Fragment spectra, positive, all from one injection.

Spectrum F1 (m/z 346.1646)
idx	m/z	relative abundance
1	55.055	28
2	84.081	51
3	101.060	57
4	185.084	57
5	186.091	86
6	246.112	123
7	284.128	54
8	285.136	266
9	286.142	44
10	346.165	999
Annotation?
Formula candidates: C19H24NO5+, score 0.84. If C19H24NO5+: fragments: 284.128 C17H18NO3+, 246.112 C14H16NO3+, 186.091 C12H12NO+, 101.060 C5H9O2+, 84.081 C5H10N+, 55.055 C4H7+. Elutes at 0.8 min.

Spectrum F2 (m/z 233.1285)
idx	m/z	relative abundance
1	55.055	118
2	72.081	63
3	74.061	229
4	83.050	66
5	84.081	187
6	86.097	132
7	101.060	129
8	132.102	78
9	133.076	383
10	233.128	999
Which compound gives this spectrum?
Ion formula probably C13H17N2O2+. A better scan would help confirm this. Estimated probability 0.73. Elutes at 0.7 min.
Annotated peaks: m/z 55.055 C4H7+ | m/z 72.081 C4H10N+ | m/z 74.061 C3H8NO+ | m/z 83.050 C5H7O+ | m/z 84.081 C5H10N+ | m/z 86.097 C5H12N+ | m/z 101.060 C5H9O2+ | m/z 133.076 C8H9N2+ | m/z 233.128 C13H17N2O2+ (precursor)

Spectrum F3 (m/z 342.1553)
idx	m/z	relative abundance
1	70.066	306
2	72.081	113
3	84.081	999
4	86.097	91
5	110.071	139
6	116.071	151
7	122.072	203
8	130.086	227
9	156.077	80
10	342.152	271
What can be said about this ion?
Ion formula probably C17H20N5O3+. This spectrum alone may not be enough to confirm it. Estimated probability 0.76. Elutes at 0.7 min.
Annotated peaks: m/z 70.066 C4H8N+ | m/z 72.081 C4H10N+ | m/z 84.081 C5H10N+ | m/z 86.097 C5H12N+ | m/z 110.071 C5H8N3+ | m/z 116.071 C5H10NO2+ | m/z 122.072 C6H8N3+ | m/z 130.086 C6H12NO2+ | m/z 156.077 C6H10N3O2+

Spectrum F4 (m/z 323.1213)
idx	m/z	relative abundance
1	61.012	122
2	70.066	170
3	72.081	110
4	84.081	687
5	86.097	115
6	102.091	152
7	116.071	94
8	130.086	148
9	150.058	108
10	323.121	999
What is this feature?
Ion formula probably C13H20N2NaO6+. Another ion of the same compound would help confirm this. Estimated probability 0.79. Elutes at 0.7 min.
Annotated peaks: m/z 70.066 C4H8N+ | m/z 72.081 C4H10N+ | m/z 84.081 C5H10N+ | m/z 86.097 C5H12N+ | m/z 102.091 C5H12NO+ | m/z 116.071 C5H10NO2+ | m/z 130.086 C6H12NO2+ | m/z 323.121 C13H20N2NaO6+ (precursor)

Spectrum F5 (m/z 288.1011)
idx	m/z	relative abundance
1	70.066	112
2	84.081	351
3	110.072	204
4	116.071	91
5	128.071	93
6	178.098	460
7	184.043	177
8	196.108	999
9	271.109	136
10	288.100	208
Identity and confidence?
Formula candidates: C11H18N3O4S+, score 0.63. If right, neutral C11H17N3O4S, [M+H]+. If C11H18N3O4S+: assigned ions: 196.108 C9H14N3O2+, 184.043 C8H10NO2S+, 178.098 C9H12N3O+, 128.071 C6H10NO2+, 116.071 C5H10NO2+, 110.072 C5H8N3+, 84.081 C5H10N+, 70.066 C4H8N+. Elutes at 0.7 min.

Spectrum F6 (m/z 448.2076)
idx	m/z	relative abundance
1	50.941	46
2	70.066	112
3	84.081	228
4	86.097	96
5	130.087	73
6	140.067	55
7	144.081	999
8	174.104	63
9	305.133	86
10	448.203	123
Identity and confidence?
Small ions: 144.081 C10H10N+, 130.087 C6H12NO2+, 86.097 C5H12N+, 84.081 C5H10N+, 70.066 C4H8N+. Formula candidates: C22H30N3O7+, score 0.49. Elutes at 0.7 min.

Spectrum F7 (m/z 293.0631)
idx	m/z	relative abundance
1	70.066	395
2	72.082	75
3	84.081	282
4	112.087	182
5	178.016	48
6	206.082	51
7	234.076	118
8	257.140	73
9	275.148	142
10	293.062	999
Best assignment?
Small ions: 112.087 C5H10N3+, 84.081 C5H10N+, 70.066 C4H8N+. Elutes at 0.8 min.

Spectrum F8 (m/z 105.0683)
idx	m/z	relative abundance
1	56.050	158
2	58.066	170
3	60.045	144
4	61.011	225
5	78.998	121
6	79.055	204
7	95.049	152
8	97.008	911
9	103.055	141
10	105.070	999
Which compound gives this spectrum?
Small ions: 103.055 C8H7+. Elutes at 0.7 min.

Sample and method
Sample origin: Rattus norvegicus
MS platform: Q Exactive
Preparation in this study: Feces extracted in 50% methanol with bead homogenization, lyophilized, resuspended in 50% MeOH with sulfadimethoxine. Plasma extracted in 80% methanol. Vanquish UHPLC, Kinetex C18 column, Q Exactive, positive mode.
Treatment: prebiotic diet (GOS and polydextrose)
Time: time point 1
Extract: methanol-water methanol-water (1:1)
Material: feces
Latitude and longitude as deposited: 42.06 N, 87.67 W
Method: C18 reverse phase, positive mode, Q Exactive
Strain: Sprague Dawley
Title: ONR Primary - Stool and Plasma
